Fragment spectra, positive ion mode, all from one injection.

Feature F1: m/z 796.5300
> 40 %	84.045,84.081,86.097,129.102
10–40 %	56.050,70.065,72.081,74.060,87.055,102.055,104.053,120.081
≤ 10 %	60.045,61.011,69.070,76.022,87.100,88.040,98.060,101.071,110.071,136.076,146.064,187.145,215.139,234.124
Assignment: By mass alone: 136.076 C8H10NO+, 129.102 C6H13N2O+, 120.081 C8H10N+, 110.071 C5H8N3+, 102.055 C4H8NO2+, 101.071 C4H9N2O+, 98.060 C5H8NO+, 88.040 C3H6NO2+, 87.055 C3H7N2O+, 86.097 C5H12N+, 84.081 C5H10N+, 84.045 C4H6NO+, 74.060 C3H8NO+, 72.081 C4H10N+, 70.065 C4H8N+, 69.070 C5H9+, 56.050 C3H6N+. Possible markers: 120.081 (phenylalanine immonium), 86.097 (leucine or isoleucine immonium), 84.081 (lysine or pipecolate immonium). It comes off at 4.0 min.

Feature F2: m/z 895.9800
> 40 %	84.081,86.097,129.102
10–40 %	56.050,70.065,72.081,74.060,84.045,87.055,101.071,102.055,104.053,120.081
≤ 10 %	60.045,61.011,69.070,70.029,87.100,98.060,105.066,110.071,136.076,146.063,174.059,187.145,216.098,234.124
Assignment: By mass alone: 136.076 C8H10NO+, 129.102 C6H13N2O+, 120.081 C8H10N+, 110.071 C5H8N3+, 102.055 C4H8NO2+, 101.071 C4H9N2O+, 98.060 C5H8NO+, 87.055 C3H7N2O+, 86.097 C5H12N+, 84.081 C5H10N+, 84.045 C4H6NO+, 74.060 C3H8NO+, 72.081 C4H10N+, 70.065 C4H8N+, 69.070 C5H9+, 60.045 C2H6NO+, 56.050 C3H6N+. Possible markers: 120.081 (phenylalanine immonium), 86.097 (leucine or isoleucine immonium), 84.081 (lysine or pipecolate immonium). It comes off at 4.0 min.

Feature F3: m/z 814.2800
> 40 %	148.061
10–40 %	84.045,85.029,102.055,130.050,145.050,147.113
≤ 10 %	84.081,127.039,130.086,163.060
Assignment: By mass alone: 147.113 C6H15N2O2+, 130.086 C6H12NO2+, 130.050 C5H8NO3+, 127.039 C6H7O3+, 102.055 C4H8NO2+, 85.029 C4H5O2+, 84.081 C5H10N+, 84.045 C4H6NO+. Possible markers: 84.045 (glutamate or glutamine fragment). It comes off at 0.3 min.

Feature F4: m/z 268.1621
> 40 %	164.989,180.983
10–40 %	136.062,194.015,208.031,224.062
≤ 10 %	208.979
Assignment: Composition C11H23N3NaO3+; not identified further. This ion alone may not settle the call. Much of the strong signal is not assigned to this ion. It comes off at 0.3 min.

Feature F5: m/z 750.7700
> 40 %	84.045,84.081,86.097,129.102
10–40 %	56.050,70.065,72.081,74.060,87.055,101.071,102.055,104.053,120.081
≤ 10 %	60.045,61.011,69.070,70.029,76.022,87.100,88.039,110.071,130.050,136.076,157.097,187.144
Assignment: By mass alone: 136.076 C8H10NO+, 120.081 C8H10N+, 102.055 C4H8NO2+, 88.039 C3H6NO2+, 86.097 C5H12N+, 84.081 C5H10N+, 84.045 C4H6NO+, 74.060 C3H8NO+, 72.081 C4H10N+, 70.065 C4H8N+, 69.070 C5H9+, 56.050 C3H6N+. Possible markers: 120.081 (phenylalanine immonium), 86.097 (leucine or isoleucine immonium), 84.081 (lysine or pipecolate immonium). Ranked ion formulas (unconfirmed): C49H100NO3+ 0.59. It comes off at 4.0 min.

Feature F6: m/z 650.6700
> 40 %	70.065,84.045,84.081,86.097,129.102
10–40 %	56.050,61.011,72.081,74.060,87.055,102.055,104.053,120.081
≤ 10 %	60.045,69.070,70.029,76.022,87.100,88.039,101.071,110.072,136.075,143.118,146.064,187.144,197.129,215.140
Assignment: By mass alone: 129.102 C6H13N2O+, 120.081 C8H10N+, 102.055 C4H8NO2+, 101.071 C4H9N2O+, 88.039 C3H6NO2+, 87.055 C3H7N2O+, 86.097 C5H12N+, 84.081 C5H10N+, 84.045 C4H6NO+, 74.060 C3H8NO+, 72.081 C4H10N+, 70.065 C4H8N+, 70.029 C3H4NO+, 69.070 C5H9+, 56.050 C3H6N+. Possible markers: 120.081 (phenylalanine immonium), 86.097 (leucine or isoleucine immonium), 84.081 (lysine or pipecolate immonium). It comes off at 4.1 min.

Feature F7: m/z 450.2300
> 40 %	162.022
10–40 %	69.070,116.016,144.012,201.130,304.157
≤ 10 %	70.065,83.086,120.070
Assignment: By mass alone: 83.086 C6H11+, 69.070 C5H9+. Ranked ion formulas (unconfirmed): C24H36NO5S+ 0.18. It comes off at 3.6 min.

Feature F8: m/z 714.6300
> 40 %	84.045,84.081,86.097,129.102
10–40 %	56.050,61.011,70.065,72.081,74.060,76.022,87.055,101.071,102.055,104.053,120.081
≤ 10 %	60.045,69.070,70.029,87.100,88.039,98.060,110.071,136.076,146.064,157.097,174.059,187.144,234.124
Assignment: By mass alone: 157.097 C7H13N2O2+, 136.076 C8H10NO+, 129.102 C6H13N2O+, 120.081 C8H10N+, 110.071 C5H8N3+, 102.055 C4H8NO2+, 101.071 C4H9N2O+, 88.039 C3H6NO2+, 87.055 C3H7N2O+, 86.097 C5H12N+, 84.081 C5H10N+, 84.045 C4H6NO+, 74.060 C3H8NO+, 72.081 C4H10N+, 70.065 C4H8N+, 70.029 C3H4NO+, 69.070 C5H9+, 60.045 C2H6NO+, 56.050 C3H6N+. Possible markers: 120.081 (phenylalanine immonium), 86.097 (leucine or isoleucine immonium), 84.081 (lysine or pipecolate immonium). It comes off at 4.1 min.

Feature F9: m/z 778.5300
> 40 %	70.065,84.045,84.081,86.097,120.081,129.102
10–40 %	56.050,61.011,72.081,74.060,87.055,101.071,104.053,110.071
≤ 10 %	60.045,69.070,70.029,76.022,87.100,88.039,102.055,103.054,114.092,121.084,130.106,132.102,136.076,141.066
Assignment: By mass alone: 141.066 C6H9N2O2+, 136.076 C8H10NO+, 129.102 C6H13N2O+, 120.081 C8H10N+, 114.092 C6H12NO+, 110.071 C5H8N3+, 102.055 C4H8NO2+, 101.071 C4H9N2O+, 88.039 C3H6NO2+, 87.055 C3H7N2O+, 86.097 C5H12N+, 84.081 C5H10N+, 84.045 C4H6NO+, 74.060 C3H8NO+, 72.081 C4H10N+, 70.065 C4H8N+, 70.029 C3H4NO+, 69.070 C5H9+, 60.045 C2H6NO+, 56.050 C3H6N+. Possible markers: 120.081 (phenylalanine immonium), 110.071 (histidine immonium), 86.097 (leucine or isoleucine immonium). It comes off at 4.2 min.

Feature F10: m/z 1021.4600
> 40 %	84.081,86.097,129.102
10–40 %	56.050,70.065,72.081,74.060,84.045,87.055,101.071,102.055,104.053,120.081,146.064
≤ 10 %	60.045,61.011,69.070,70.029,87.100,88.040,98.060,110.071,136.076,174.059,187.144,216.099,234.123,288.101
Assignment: By mass alone: 136.076 C8H10NO+, 129.102 C6H13N2O+, 120.081 C8H10N+, 110.071 C5H8N3+, 102.055 C4H8NO2+, 101.071 C4H9N2O+, 98.060 C5H8NO+, 87.055 C3H7N2O+, 86.097 C5H12N+, 84.081 C5H10N+, 84.045 C4H6NO+, 74.060 C3H8NO+, 72.081 C4H10N+, 70.065 C4H8N+, 69.070 C5H9+, 60.045 C2H6NO+, 56.050 C3H6N+. Possible markers: 120.081 (phenylalanine immonium), 86.097 (leucine or isoleucine immonium), 84.081 (lysine or pipecolate immonium). It comes off at 4.2 min.

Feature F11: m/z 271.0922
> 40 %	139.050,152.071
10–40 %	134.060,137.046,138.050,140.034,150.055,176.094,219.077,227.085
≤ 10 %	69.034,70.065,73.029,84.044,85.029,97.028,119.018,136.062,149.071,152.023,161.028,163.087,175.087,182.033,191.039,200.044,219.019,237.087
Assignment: Best ion formula, uncertain: C11H15N2O6+. It comes off at 0.4 min.
Candidates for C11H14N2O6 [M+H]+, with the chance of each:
- 1 Beta-ribofuranosylpyridin-4-one 3-carboxamide, NC(=O)c1cn(C2OC(CO)C(O)C2O)ccc1=O: 0.07
- O=C(NC1OC(CO)C(O)C1O)c1ncccc1O (in silico): 0.04
- Clitidine, N=c1ccn(C2OC(CO)C(O)C2O)cc1C(=O)O: 0.03
- none of these: 0.86
Assigned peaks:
- 69.034: C4H5O+
- 70.065: C4H8N+
- 73.029: C3H5O2+
- 84.044: C4H6NO+
- 85.029: C4H5O2+
- 97.028: C5H5O2+
- 134.060: C8H8NO+
- 139.050: C6H7N2O2+
- 140.034: C6H6NO3+
- 149.071: C8H9N2O+
- 150.055: C8H8NO2+
- 152.071: C8H10NO2+
- 163.087: C9H11N2O+
- 175.087: C10H11N2O+ (CH4O5 lost)
- 176.094: C10H12N2O+•

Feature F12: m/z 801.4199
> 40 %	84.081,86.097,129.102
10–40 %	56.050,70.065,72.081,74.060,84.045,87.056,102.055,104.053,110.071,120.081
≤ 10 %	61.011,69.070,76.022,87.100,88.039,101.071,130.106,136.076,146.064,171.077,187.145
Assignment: By mass alone: 171.077 C7H11N2O3+, 136.076 C8H10NO+, 129.102 C6H13N2O+, 120.081 C8H10N+, 110.071 C5H8N3+, 102.055 C4H8NO2+, 101.071 C4H9N2O+, 88.039 C3H6NO2+, 87.056 C3H7N2O+, 86.097 C5H12N+, 84.081 C5H10N+, 84.045 C4H6NO+, 74.060 C3H8NO+, 72.081 C4H10N+, 70.065 C4H8N+, 56.050 C3H6N+. Possible markers: 120.081 (phenylalanine immonium), 110.071 (histidine immonium), 86.097 (leucine or isoleucine immonium). It comes off at 4.0 min.

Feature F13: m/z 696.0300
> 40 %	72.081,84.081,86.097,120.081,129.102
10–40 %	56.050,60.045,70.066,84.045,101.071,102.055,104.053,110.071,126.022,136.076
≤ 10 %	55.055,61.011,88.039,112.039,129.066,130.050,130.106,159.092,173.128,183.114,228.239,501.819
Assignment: By mass alone: 159.092 C10H11N2+, 136.076 C8H10NO+, 130.050 C5H8NO3+, 129.102 C6H13N2O+, 129.066 C5H9N2O2+, 120.081 C8H10N+, 110.071 C5H8N3+, 102.055 C4H8NO2+, 101.071 C4H9N2O+, 86.097 C5H12N+, 84.081 C5H10N+, 84.045 C4H6NO+, 72.081 C4H10N+, 70.066 C4H8N+, 60.045 C2H6NO+, 56.050 C3H6N+, 55.055 C4H7+. Possible markers: 136.076 (tyrosine immonium), 120.081 (phenylalanine immonium), 110.071 (histidine immonium). It comes off at 3.8 min.

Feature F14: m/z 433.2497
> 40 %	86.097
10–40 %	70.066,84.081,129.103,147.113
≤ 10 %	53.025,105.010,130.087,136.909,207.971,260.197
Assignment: Likely formula C19H36N4O5S ([M+H]+, ion C19H37N4O5S+). Likely class: Polypeptides. It comes off at 2.2 min.
Assigned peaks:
- 70.066: C4H8N+
- 84.081: C5H10N+
- 86.097: C5H12N+
- 129.103: C6H13N2O+
- 130.087: C6H12NO2+
- 147.113: C6H15N2O2+
- 260.197: C12H26N3O3+

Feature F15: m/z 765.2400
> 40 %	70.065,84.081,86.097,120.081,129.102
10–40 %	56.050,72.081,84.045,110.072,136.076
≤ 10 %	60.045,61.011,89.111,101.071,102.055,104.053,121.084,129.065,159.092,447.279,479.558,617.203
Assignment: By mass alone: 159.092 C10H11N2+, 136.076 C8H10NO+, 129.102 C6H13N2O+, 129.065 C5H9N2O2+, 120.081 C8H10N+, 102.055 C4H8NO2+, 101.071 C4H9N2O+, 86.097 C5H12N+, 84.081 C5H10N+, 84.045 C4H6NO+, 72.081 C4H10N+, 70.065 C4H8N+, 60.045 C2H6NO+, 56.050 C3H6N+. Possible markers: 136.076 (tyrosine immonium), 120.081 (phenylalanine immonium), 86.097 (leucine or isoleucine immonium). It comes off at 3.8 min.

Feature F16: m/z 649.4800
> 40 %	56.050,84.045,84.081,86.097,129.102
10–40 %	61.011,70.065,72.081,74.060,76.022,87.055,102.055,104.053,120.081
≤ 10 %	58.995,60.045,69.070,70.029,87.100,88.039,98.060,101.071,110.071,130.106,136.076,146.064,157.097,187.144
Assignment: By mass alone: 136.076 C8H10NO+, 129.102 C6H13N2O+, 120.081 C8H10N+, 110.071 C5H8N3+, 102.055 C4H8NO2+, 101.071 C4H9N2O+, 98.060 C5H8NO+, 88.039 C3H6NO2+, 87.055 C3H7N2O+, 86.097 C5H12N+, 84.081 C5H10N+, 84.045 C4H6NO+, 74.060 C3H8NO+, 72.081 C4H10N+, 70.065 C4H8N+, 70.029 C3H4NO+, 69.070 C5H9+, 60.045 C2H6NO+, 56.050 C3H6N+. Possible markers: 120.081 (phenylalanine immonium), 86.097 (leucine or isoleucine immonium), 84.081 (lysine or pipecolate immonium). Ranked ion formulas (unconfirmed): C34H69N2O7S+ 0.12. It comes off at 4.0 min.

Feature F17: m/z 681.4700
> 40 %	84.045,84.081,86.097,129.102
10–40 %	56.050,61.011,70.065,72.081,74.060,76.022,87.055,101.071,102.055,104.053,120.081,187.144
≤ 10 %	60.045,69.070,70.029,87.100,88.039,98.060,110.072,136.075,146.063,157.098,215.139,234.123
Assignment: By mass alone: 157.098 C7H13N2O2+, 129.102 C6H13N2O+, 120.081 C8H10N+, 102.055 C4H8NO2+, 101.071 C4H9N2O+, 88.039 C3H6NO2+, 87.055 C3H7N2O+, 86.097 C5H12N+, 84.081 C5H10N+, 84.045 C4H6NO+, 74.060 C3H8NO+, 72.081 C4H10N+, 70.065 C4H8N+, 70.029 C3H4NO+, 69.070 C5H9+, 56.050 C3H6N+. Possible markers: 120.081 (phenylalanine immonium), 86.097 (leucine or isoleucine immonium), 84.081 (lysine or pipecolate immonium). It comes off at 4.1 min.

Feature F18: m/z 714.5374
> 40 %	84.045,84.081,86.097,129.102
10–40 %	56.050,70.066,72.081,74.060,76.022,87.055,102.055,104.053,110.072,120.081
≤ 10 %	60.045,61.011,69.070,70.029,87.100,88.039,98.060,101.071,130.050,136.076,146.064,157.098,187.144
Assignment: By mass alone: 157.098 C7H13N2O2+, 136.076 C8H10NO+, 129.102 C6H13N2O+, 120.081 C8H10N+, 102.055 C4H8NO2+, 101.071 C4H9N2O+, 98.060 C5H8NO+, 88.039 C3H6NO2+, 87.055 C3H7N2O+, 86.097 C5H12N+, 84.081 C5H10N+, 84.045 C4H6NO+, 74.060 C3H8NO+, 72.081 C4H10N+, 70.066 C4H8N+, 70.029 C3H4NO+, 69.070 C5H9+, 56.050 C3H6N+. Possible markers: 120.081 (phenylalanine immonium), 86.097 (leucine or isoleucine immonium), 84.081 (lysine or pipecolate immonium). It comes off at 4.4 min.

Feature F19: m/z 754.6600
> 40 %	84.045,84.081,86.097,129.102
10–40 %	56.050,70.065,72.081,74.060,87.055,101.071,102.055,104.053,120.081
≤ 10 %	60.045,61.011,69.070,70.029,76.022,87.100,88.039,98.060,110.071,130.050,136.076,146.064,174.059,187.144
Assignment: By mass alone: 136.076 C8H10NO+, 129.102 C6H13N2O+, 120.081 C8H10N+, 110.071 C5H8N3+, 102.055 C4H8NO2+, 101.071 C4H9N2O+, 98.060 C5H8NO+, 88.039 C3H6NO2+, 87.055 C3H7N2O+, 86.097 C5H12N+, 84.081 C5H10N+, 84.045 C4H6NO+, 74.060 C3H8NO+, 72.081 C4H10N+, 70.065 C4H8N+, 69.070 C5H9+, 60.045 C2H6NO+, 56.050 C3H6N+. Possible markers: 120.081 (phenylalanine immonium), 86.097 (leucine or isoleucine immonium), 84.081 (lysine or pipecolate immonium). It comes off at 4.0 min.

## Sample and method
Species: Mus musculus
Mass spectrometer: Q Exactive
Run details: extract: methanol-water (1:1); material: liver; method: reverse phase C18, positive ESI, Q Exactive
Project: ABX 3D Mouse Plates 1-16
Accession: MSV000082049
